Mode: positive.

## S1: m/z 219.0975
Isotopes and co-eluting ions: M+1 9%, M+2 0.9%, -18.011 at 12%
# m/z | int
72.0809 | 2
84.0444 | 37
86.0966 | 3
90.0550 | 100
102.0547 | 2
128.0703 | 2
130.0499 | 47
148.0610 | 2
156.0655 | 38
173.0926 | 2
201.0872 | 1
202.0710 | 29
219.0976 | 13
Likely gamma-glutamyl-beta-alanine, NC(CCC(=O)NCCC(=O)O)C(=O)O (C8H14N2O5, [M+H]+). Class: Carboxylic acids and derivatives. Estimated probability 0.78. Retention time: 56 s. Collision energy 30.
Peak assignments: 84.0444: C4H6NO+; 90.0550: C3H8NO2+; 130.0499: C5H8NO3+ (C3H7NO2 lost); 156.0655: C7H10NO3+ (CH5NO2 lost); 202.0710: C8H12NO5+ (NH3 lost); 219.0976: C8H15N2O5+ precursor
Structure candidates for C8H14N2O5 [M+H]+, most likely first: gamma-glutamyl-beta-alanine, NC(CCC(=O)NCCC(=O)O)C(=O)O 0.78; CC(NC(=O)CCC(N)C(=O)O)C(=O)O 0.04; other 0.18

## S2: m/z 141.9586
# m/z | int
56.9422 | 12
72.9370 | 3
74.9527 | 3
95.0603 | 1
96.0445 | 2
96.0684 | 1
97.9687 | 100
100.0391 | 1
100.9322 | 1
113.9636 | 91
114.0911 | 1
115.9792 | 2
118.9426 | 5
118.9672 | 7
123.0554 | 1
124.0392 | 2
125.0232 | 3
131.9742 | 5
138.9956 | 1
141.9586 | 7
Likely inorganic or metal-containing ion. Estimated probability 0.80. Retention time: 55 s. Collision energy 30.

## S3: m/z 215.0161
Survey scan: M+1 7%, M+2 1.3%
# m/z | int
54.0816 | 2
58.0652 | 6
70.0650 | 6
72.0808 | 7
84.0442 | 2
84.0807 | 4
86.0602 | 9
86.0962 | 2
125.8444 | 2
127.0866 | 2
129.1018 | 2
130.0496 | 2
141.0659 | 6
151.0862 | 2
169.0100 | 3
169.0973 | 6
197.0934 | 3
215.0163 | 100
Mass differences fit CH2O2 to 169.0100. No confident formula. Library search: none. Retention time: 57 s. Collision energy 30.

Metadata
Source: Lacticaseibacillus casei
Mass spectrometer: Thermo Orbitrap Exploris 120
Method: positive ion mode, reversed phase
Material: bacterial cells
Treatment: hydrogen peroxide oxidative stress
Dose: 1.5 mM
Medium: MRS
Genotype: evolved strain
Time: 2 hours
Title: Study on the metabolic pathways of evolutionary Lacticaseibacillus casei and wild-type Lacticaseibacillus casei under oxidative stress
